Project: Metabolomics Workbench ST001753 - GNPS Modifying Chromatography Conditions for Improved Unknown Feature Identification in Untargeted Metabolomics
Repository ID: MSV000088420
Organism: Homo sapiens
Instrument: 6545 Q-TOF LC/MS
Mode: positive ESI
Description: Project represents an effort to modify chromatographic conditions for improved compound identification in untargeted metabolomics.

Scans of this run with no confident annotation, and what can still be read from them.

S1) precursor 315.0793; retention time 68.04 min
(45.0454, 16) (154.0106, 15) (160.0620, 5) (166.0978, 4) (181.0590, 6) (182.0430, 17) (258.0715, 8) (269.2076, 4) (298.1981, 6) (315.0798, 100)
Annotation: Likely EDTA, O=C(O)CN(CCN(CC(=O)O)CC(=O)O)CC(=O)O (C10H16N2O8, [M+Na]+). Likely class: Carboxylic acids and derivatives. Confidence 0.71.
Possible structures for C10H16N2O8 [M+Na]+ (probability): EDTA, O=C(O)CN(CCN(CC(=O)O)CC(=O)O)CC(=O)O (0.71) | other (0.29)
Annotated peaks: 154.0106 = C4H5NNaO4+ | 160.0620 = C9H8N2O+• | 166.0978 = C10H14O2+• | 181.0590 = C6H10N2NaO3+ | 182.0430 = C6H9NNaO4+ | 315.0798 = C10H16N2NaO8+ (precursor)

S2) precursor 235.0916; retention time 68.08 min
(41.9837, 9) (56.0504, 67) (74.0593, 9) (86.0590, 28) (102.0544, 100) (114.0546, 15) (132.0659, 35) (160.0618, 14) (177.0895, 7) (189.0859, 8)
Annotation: [M+H]+ of C8H14N2O6; a weak lead is Ethylenediaminetriacetic acid, O=C(O)CNCCN(CC(=O)O)CC(=O)O or something close to it. Confidence 0.52.
Possible structures for C8H14N2O6 [M+H]+ (probability): Ethylenediaminetriacetic acid, O=C(O)CNCCN(CC(=O)O)CC(=O)O (0.40) | other (0.60)
Annotated peaks: 56.0504 = C3H6N+ | 74.0593 = C3H8NO+ | 86.0590 = C4H8NO+ | 102.0544 = C4H8NO2+ | 114.0546 = C5H8NO2+ | 132.0659 = C5H10NO3+ | 189.0859 = C7H13N2O4+

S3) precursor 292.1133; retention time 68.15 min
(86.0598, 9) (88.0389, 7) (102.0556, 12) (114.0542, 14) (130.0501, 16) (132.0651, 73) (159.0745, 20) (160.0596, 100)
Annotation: [M+H]+ of C10H17N3O7; a weak lead is NC(=O)CN(CCN(CC(=O)O)CC(=O)O)CC(=O)O or something close to it. Confidence 0.51.
Possible structures for C10H17N3O7 [M+H]+ (probability): NC(=O)CN(CCN(CC(=O)O)CC(=O)O)CC(=O)O (0.42) | other (0.58)
Annotated peaks: 86.0598 = C4H8NO+ | 88.0389 = C3H6NO2+ | 102.0556 = C4H8NO2+ | 114.0542 = C5H8NO2+ | 130.0501 = C5H8NO3+ | 132.0651 = C5H10NO3+ | 160.0596 = C6H10NO4+

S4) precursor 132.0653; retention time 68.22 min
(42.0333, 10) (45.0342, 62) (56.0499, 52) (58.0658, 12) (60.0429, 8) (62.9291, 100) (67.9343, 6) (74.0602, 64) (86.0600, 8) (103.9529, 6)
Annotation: Likely formula C5H9NO3 ([M+H]+, ion C5H10NO3+). Confidence 0.93.
Possible structures for C5H9NO3 [M+H]+ (probability): 3-(2-hydroxyethyl)-1,3-oxazolidin-5-one, O=C1CN(CCO)CO1 (0.08) | 3-(2-hydroxyethyl)-1,3-oxazolidin-4-one, O=C1COCN1CCO (0.05) | other (0.87)
Annotated peaks: 42.0333 = C2H4N+ | 45.0342 = C2H5O+ | 56.0499 = C3H6N+ | 58.0658 = C3H8N+ | 74.0602 = C3H8NO+ | 86.0600 = C4H8NO+

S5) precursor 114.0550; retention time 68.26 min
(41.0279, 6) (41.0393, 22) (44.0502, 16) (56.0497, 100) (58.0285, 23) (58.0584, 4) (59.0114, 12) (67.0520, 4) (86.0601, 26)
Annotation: Likely formula C5H7NO2 ([M+H]+, ion C5H8NO2+). Confidence 0.86.
Possible structures for C5H7NO2 [M+H]+ (probability): N-Methylsuccinimide, CN1C(=O)CCC1=O (0.18) | 2-ethylidene-1,3-oxazolidin-4-one, CC=C1NC(=O)CO1 (0.03) | other (0.79)
Annotated peaks: 41.0393 = C3H5+ | 44.0502 = C2H6N+ | 56.0497 = C3H6N+ | 58.0285 = C2H4NO+ | 86.0601 = C4H8NO+

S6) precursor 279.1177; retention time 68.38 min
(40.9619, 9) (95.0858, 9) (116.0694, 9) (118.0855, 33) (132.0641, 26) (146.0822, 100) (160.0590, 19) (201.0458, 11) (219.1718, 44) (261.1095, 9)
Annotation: [M+H]+ of C10H18N2O7; a weak lead is Hydroxyethylethylenediaminetriacetic acid, O=C(O)CN(CCO)CCN(CC(=O)O)CC(=O)O or something close to it. Likely class: Carboxylic acids and derivatives. Confidence 0.52.
Possible structures for C10H18N2O7 [M+H]+ (probability): Hydroxyethylethylenediaminetriacetic acid, O=C(O)CN(CCO)CCN(CC(=O)O)CC(=O)O (0.45) | other (0.55)
Annotated peaks: 95.0858 = C7H11+ | 116.0694 = C5H10NO2+ | 118.0855 = C5H12NO2+ | 132.0641 = C5H10NO3+ | 146.0822 = C6H12NO3+ | 261.1095 = C10H17N2O6+

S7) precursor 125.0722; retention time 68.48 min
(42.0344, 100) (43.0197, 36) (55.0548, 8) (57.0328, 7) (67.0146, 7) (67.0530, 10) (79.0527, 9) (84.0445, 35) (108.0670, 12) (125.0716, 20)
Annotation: Small ions: 84.0445 C4H6NO+, 57.0328 C3H5O+, 55.0548 C4H7+, 42.0344 C2H4N+. Commonly read as 84.0445 (glutamate or glutamine fragment), though other structures fit.

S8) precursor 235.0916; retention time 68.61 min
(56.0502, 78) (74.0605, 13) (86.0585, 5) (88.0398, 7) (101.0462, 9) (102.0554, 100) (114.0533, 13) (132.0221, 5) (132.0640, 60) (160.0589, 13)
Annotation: Losses from the precursor: C2H5NO2 to 160.0589. Small ions: 102.0554 C4H8NO2+, 88.0398 C3H6NO2+, 74.0605 C3H8NO+, 56.0502 C3H6N+.

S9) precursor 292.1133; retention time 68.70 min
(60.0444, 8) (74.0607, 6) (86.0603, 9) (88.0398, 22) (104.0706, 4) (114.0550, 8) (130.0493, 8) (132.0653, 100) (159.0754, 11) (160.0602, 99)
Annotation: [M+H]+ of C10H17N3O7; a weak lead is NC(=O)CN(CCN(CC(=O)O)CC(=O)O)CC(=O)O or something close to it. Confidence 0.51.
Possible structures for C10H17N3O7 [M+H]+ (probability): NC(=O)CN(CCN(CC(=O)O)CC(=O)O)CC(=O)O (0.42) | other (0.58)
Annotated peaks: 60.0444 = C2H6NO+ | 74.0607 = C3H8NO+ | 86.0603 = C4H8NO+ | 88.0398 = C3H6NO2+ | 104.0706 = C4H10NO2+ | 114.0550 = C5H8NO2+ | 130.0493 = C5H8NO3+ | 132.0653 = C5H10NO3+ | 159.0754 = C6H11N2O3+ | 160.0602 = C6H10NO4+

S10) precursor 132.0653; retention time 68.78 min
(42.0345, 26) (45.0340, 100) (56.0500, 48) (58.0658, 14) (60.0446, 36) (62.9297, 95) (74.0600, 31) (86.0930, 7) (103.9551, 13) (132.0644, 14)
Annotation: Likely formula C5H9NO3 ([M+H]+, ion C5H10NO3+). Confidence 0.88.
Possible structures for C5H9NO3 [M+H]+ (probability): 3-(2-hydroxyethyl)-1,3-oxazolidin-5-one, O=C1CN(CCO)CO1 (0.06) | 2-(1,3-oxazolidin-3-yl)acetic acid, O=C(O)CN1CCOC1 (0.06) | other (0.88)
Annotated peaks: 42.0345 = C2H4N+ | 45.0340 = C2H5O+ | 56.0500 = C3H6N+ | 58.0658 = C3H8N+ | 60.0446 = C2H6NO+ | 74.0600 = C3H8NO+ | 132.0644 = C5H10NO3+ (precursor)

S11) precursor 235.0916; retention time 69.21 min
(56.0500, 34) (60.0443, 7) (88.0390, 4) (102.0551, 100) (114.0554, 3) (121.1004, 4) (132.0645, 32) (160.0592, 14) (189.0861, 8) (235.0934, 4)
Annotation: Likely Ethylenediaminetriacetic acid, O=C(O)CNCCN(CC(=O)O)CC(=O)O (C8H14N2O6, [M+H]+). Confidence 0.71.
Possible structures for C8H14N2O6 [M+H]+ (probability): Ethylenediaminetriacetic acid, O=C(O)CNCCN(CC(=O)O)CC(=O)O (0.71) | other (0.29)
Annotated peaks: 56.0500 = C3H6N+ | 60.0443 = C2H6NO+ | 88.0390 = C3H6NO2+ | 102.0551 = C4H8NO2+ (*CCNCC(=O)O) | 132.0645 = C5H10NO3+ | 160.0592 = C6H10NO4+ (*CCN(CC(=O)O)CC(=O)O) | 189.0861 = C7H13N2O4+ | 235.0934 = C8H15N2O6+ (precursor)

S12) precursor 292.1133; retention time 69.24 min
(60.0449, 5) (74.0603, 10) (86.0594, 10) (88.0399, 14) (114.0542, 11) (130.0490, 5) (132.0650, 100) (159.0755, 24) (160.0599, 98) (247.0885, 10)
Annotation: [M+H]+ of C10H17N3O7; a weak lead is NC(=O)CN(CCN(CC(=O)O)CC(=O)O)CC(=O)O or something close to it. Likely class: Carboxylic acids and derivatives. Confidence 0.51.
Possible structures for C10H17N3O7 [M+H]+ (probability): NC(=O)CN(CCN(CC(=O)O)CC(=O)O)CC(=O)O (0.42) | other (0.58)
Annotated peaks: 60.0449 = C2H6NO+ | 74.0603 = C3H8NO+ | 86.0594 = C4H8NO+ | 88.0399 = C3H6NO2+ | 114.0542 = C5H8NO2+ | 130.0490 = C5H8NO3+ | 132.0650 = C5H10NO3+ | 159.0755 = C6H11N2O3+ | 160.0599 = C6H10NO4+

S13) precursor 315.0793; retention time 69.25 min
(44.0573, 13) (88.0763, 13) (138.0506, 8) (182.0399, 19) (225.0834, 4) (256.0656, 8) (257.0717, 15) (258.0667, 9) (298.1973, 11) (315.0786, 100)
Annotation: The ion is C10H16N2NaO8+.

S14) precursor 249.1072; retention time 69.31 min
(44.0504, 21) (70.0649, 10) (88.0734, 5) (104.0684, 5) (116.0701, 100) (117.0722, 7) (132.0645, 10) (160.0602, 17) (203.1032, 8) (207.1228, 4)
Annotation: [M+H]+ of C9H16N2O6; a weak lead is 2-[2-[bis(carboxymethyl)amino]ethyl-methylamino]acetic acid, CN(CCN(CC(=O)O)CC(=O)O)CC(=O)O or something close to it. Confidence 0.51.
Possible structures for C9H16N2O6 [M+H]+ (probability): 2-[2-[bis(carboxymethyl)amino]ethyl-methylamino]acetic acid, CN(CCN(CC(=O)O)CC(=O)O)CC(=O)O (0.30) | CC(NCCN(CC(=O)O)CC(=O)O)C(=O)O (in silico) (0.06) | other (0.64)
Annotated peaks: 44.0504 = C2H6N+ | 70.0649 = C4H8N+ | 116.0701 = C5H10NO2+ | 132.0645 = C5H10NO3+ | 160.0602 = C6H10NO4+ | 203.1032 = C8H15N2O4+

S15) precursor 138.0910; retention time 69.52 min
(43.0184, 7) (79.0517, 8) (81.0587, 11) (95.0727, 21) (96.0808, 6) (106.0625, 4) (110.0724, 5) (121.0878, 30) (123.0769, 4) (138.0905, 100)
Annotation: [M]+ of C8H12NO; best candidate, uncertain: 1-(1-methyl-3,4-dihydropyridin-1-ium-5-yl)ethanone, CC(=O)C1=C[N+](C)=CCC1. Confidence 0.63.
Possible structures for C8H12NO [M]+ (probability): 1-(1-methyl-3,4-dihydropyridin-1-ium-5-yl)ethanone, CC(=O)C1=C[N+](C)=CCC1 (0.63) | 1-hydroxy-2,4,6-trimethylpyridin-1-ium, Cc1cc(C)[n+](O)c(C)c1 (0.05) | other (0.32)
Annotated peaks: 43.0184 = C2H3O+ | 96.0808 = C6H10N+ | 121.0878 = C8H11N+• | 138.0905 = C8H12NO+ (precursor)

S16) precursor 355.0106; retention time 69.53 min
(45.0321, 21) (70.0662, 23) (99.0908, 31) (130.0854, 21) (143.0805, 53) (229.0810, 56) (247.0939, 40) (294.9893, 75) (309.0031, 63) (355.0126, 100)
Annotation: Losses from the precursor: C2H4O2 to 294.9893. Small ions: 99.0908 C5H11N2+, 70.0662 C4H8N+. Commonly read as 70.0662 (proline immonium), though other structures fit. Ranked ion formulas (unconfirmed): C14H16BrN2O2S+ 0.35; C11H13Cl2N2O7+ 0.09.

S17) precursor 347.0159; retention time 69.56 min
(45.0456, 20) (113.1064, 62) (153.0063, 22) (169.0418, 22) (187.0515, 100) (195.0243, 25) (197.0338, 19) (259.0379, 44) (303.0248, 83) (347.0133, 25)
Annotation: Losses from the precursor: CO2 to 303.0248. Small ions: 113.1064 C6H13N2+.

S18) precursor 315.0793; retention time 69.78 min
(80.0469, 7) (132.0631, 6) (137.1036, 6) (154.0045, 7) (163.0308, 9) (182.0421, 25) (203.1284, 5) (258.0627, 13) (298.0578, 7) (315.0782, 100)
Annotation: [M+Na]+ of C10H16N2O8; best candidate, uncertain: EDTA, O=C(O)CN(CCN(CC(=O)O)CC(=O)O)CC(=O)O. Confidence 0.58.
Possible structures for C10H16N2O8 [M+Na]+ (probability): EDTA, O=C(O)CN(CCN(CC(=O)O)CC(=O)O)CC(=O)O (0.58) | other (0.42)
Annotated peaks: 80.0469 = C3H7NNa+ | 137.1036 = C6H14N2Na+ | 182.0421 = C6H9NNaO4+ | 315.0782 = C10H16N2NaO8+ (precursor)

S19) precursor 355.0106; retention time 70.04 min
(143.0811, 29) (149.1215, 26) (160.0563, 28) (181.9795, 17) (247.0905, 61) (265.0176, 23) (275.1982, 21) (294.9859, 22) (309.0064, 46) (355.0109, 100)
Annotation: Losses from the precursor: CH2O2 to 309.0064.

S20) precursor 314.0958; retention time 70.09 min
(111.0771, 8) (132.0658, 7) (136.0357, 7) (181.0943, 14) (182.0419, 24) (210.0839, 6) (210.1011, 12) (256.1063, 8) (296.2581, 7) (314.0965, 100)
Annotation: Small ions: 132.0658 C5H10NO3+.

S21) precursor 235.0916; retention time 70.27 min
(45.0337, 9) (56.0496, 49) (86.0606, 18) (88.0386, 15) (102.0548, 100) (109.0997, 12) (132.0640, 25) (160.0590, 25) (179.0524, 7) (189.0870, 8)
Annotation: [M+H]+ of C8H14N2O6; best candidate, uncertain: Ethylenediaminetriacetic acid, O=C(O)CNCCN(CC(=O)O)CC(=O)O. Likely class: Carboxylic acids and derivatives. Confidence 0.68.
Possible structures for C8H14N2O6 [M+H]+ (probability): Ethylenediaminetriacetic acid, O=C(O)CNCCN(CC(=O)O)CC(=O)O (0.68) | other (0.32)
Annotated peaks: 45.0337 = C2H5O+ | 56.0496 = C3H6N+ | 86.0606 = C4H8NO+ | 88.0386 = C3H6NO2+ | 102.0548 = C4H8NO2+ | 189.0870 = C7H13N2O4+

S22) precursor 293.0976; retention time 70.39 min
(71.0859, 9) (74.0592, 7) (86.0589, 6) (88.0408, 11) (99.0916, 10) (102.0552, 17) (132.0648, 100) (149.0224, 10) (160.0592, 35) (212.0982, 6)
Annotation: Likely EDTA, O=C(O)CN(CCN(CC(=O)O)CC(=O)O)CC(=O)O (C10H16N2O8, [M+H]+). Confidence 0.76.
Possible structures for C10H16N2O8 [M+H]+ (probability): EDTA, O=C(O)CN(CCN(CC(=O)O)CC(=O)O)CC(=O)O (0.76) | O=CC(O)N(CCN(CC(=O)O)CC(=O)O)CC(=O)O (0.07) | C=COON(CCN(CC(=O)O)CC(=O)O)OOC=C (0.03) | other (0.14)
Annotated peaks: 71.0859 = C5H11+ | 74.0592 = C3H8NO+ | 86.0589 = C4H8NO+ | 99.0916 = C5H11N2+ | 102.0552 = C4H8NO2+ | 132.0648 = C5H10NO3+ | 149.0224 = C8H5O3+ | 160.0592 = C6H10NO4+ (*CCN(CC(=O)O)CC(=O)O)

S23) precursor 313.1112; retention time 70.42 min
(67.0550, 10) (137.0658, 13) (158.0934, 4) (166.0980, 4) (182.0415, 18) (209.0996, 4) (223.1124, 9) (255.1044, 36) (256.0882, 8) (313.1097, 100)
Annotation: Best ion formula, uncertain: C10H18N4NaO6+. Confidence 0.80.
Annotated peaks: 67.0550 = C5H7+ | 166.0980 = C8H12N3O+ | 209.0996 = C7H14N4NaO2+ | 255.1044 = C8H16N4NaO4+ | 256.0882 = C8H15N3NaO5+ | 313.1097 = C10H18N4NaO6+ (precursor)

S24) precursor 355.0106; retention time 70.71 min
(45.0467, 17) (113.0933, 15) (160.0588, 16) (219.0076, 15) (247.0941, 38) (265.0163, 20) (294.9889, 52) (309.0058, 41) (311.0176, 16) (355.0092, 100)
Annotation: Losses from the precursor: CH2O2 to 309.0058, C2H4O2 to 294.9889.

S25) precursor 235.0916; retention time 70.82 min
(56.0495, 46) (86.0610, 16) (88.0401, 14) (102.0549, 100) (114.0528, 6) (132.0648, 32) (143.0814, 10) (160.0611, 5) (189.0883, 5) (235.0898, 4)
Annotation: [M+H]+ of C8H14N2O6; a weak lead is Ethylenediaminetriacetic acid, O=C(O)CNCCN(CC(=O)O)CC(=O)O or something close to it. Confidence 0.52.
Possible structures for C8H14N2O6 [M+H]+ (probability): Ethylenediaminetriacetic acid, O=C(O)CNCCN(CC(=O)O)CC(=O)O (0.40) | other (0.60)
Annotated peaks: 56.0495 = C3H6N+ | 86.0610 = C4H8NO+ | 88.0401 = C3H6NO2+ | 102.0549 = C4H8NO2+ | 132.0648 = C5H10NO3+ | 143.0814 = C6H11N2O2+ | 160.0611 = C6H10NO4+ | 189.0883 = C7H13N2O4+ | 235.0898 = C8H15N2O6+ (precursor)

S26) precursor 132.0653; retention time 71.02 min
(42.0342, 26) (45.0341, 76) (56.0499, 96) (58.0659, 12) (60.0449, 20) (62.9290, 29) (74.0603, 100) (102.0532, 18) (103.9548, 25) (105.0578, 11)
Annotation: Likely formula C5H9NO3 ([M+H]+, ion C5H10NO3+). Confidence 0.89.
Annotated peaks: 42.0342 = C2H4N+ | 45.0341 = C2H5O+ | 56.0499 = C3H6N+ | 58.0659 = C3H8N+ | 60.0449 = C2H6NO+ | 74.0603 = C3H8NO+

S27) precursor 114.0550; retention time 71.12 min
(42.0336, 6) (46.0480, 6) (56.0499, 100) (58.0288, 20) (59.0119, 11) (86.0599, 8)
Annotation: Likely formula C5H7NO2 ([M+H]+, ion C5H8NO2+). Confidence 0.86.
Possible structures for C5H7NO2 [M+H]+ (probability): N-Methylsuccinimide, CN1C(=O)CCC1=O (0.18) | 2-ethylidene-1,3-oxazolidin-4-one, CC=C1NC(=O)CO1 (0.03) | other (0.79)
Annotated peaks: 42.0336 = C2H4N+ | 56.0499 = C3H6N+ | 58.0288 = C2H4NO+ | 59.0119 = C2H3O2+ | 86.0599 = C4H8NO+

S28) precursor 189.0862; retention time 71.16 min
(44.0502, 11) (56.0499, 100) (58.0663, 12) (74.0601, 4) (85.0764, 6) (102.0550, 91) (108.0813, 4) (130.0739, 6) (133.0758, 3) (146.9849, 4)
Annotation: Likely formula C7H12N2O4 ([M+H]+, ion C7H13N2O4+). Confidence 0.82.
Possible structures for C7H12N2O4 [M+H]+ (probability): 2-[3-(carboxymethyl)imidazolidin-1-yl]acetic acid, O=C(O)CN1CCN(CC(=O)O)C1 (0.14) | other (0.86)
Annotated peaks: 44.0502 = C2H6N+ | 56.0499 = C3H6N+ | 58.0663 = C3H8N+ | 74.0601 = C3H8NO+ | 85.0764 = C4H9N2+ | 102.0550 = C4H8NO2+

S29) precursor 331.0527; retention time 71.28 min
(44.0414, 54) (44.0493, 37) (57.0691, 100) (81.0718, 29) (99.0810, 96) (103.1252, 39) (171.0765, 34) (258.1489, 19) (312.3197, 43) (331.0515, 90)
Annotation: Small ions: 99.0810 C6H11O+, 57.0691 C4H9+, 44.0493 C2H6N+.

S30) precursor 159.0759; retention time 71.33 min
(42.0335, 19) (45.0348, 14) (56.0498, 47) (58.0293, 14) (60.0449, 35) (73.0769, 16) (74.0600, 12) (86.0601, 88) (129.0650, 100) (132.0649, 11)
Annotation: Likely formula C6H10N2O3 ([M+H]+, ion C6H11N2O3+). Confidence 0.85.
Annotated peaks: 42.0335 = C2H4N+ | 56.0498 = C3H6N+ | 58.0293 = C2H4NO+ | 60.0449 = C2H6NO+ | 73.0769 = C3H9N2+ | 74.0600 = C3H8NO+ | 86.0601 = C4H8NO+ | 129.0650 = C5H9N2O2+ | 132.0649 = C5H10NO3+

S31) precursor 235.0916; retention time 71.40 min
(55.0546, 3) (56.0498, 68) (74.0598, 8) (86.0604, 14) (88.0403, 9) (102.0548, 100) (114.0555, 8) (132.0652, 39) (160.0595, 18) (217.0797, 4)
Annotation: Likely Ethylenediaminetriacetic acid, O=C(O)CNCCN(CC(=O)O)CC(=O)O (C8H14N2O6, [M+H]+). Confidence 0.70.
Possible structures for C8H14N2O6 [M+H]+ (probability): Ethylenediaminetriacetic acid, O=C(O)CNCCN(CC(=O)O)CC(=O)O (0.70) | other (0.30)
Annotated peaks: 56.0498 = C3H6N+ | 74.0598 = C3H8NO+ | 86.0604 = C4H8NO+ | 88.0403 = C3H6NO2+ | 102.0548 = C4H8NO2+ (*CCNCC(=O)O) | 114.0555 = C5H8NO2+ | 132.0652 = C5H10NO3+ | 160.0595 = C6H10NO4+ (*CCN(CC(=O)O)CC(=O)O)

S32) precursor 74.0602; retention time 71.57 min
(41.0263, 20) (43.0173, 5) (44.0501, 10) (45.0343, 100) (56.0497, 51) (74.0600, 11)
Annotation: Likely formula C3H7NO ([M+H]+, ion C3H8NO+). Confidence 0.99.
Annotated peaks: 43.0173 = C2H3O+ | 44.0501 = C2H6N+ | 45.0343 = C2H5O+ | 56.0497 = C3H6N+ | 74.0600 = C3H8NO+ (precursor)

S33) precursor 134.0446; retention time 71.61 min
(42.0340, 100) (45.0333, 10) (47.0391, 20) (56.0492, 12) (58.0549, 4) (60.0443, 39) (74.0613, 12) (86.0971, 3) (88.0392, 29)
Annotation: Likely Iminodiacetic acid, O=C(O)CNCC(=O)O (C4H7NO4, [M+H]+). Confidence 0.75.
Possible structures for C4H7NO4 [M+H]+ (probability): Iminodiacetic acid, O=C(O)CNCC(=O)O (0.75) | other (0.25)
Annotated peaks: 42.0340 = C2H4N+ | 45.0333 = C2H5O+ | 56.0492 = C3H6N+ | 60.0443 = C2H6NO+ | 88.0392 = C3H6NO2+

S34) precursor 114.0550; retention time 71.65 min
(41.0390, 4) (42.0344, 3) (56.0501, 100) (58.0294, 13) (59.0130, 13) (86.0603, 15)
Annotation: Likely formula C5H7NO2 ([M+H]+, ion C5H8NO2+). Confidence 0.87.
Possible structures for C5H7NO2 [M+H]+ (probability): N-Methylsuccinimide, CN1C(=O)CCC1=O (0.18) | 2-ethylidene-1,3-oxazolidin-4-one, CC=C1NC(=O)CO1 (0.03) | other (0.79)
Annotated peaks: 41.0390 = C3H5+ | 56.0501 = C3H6N+ | 58.0294 = C2H4NO+ | 59.0130 = C2H3O2+ | 86.0603 = C4H8NO+
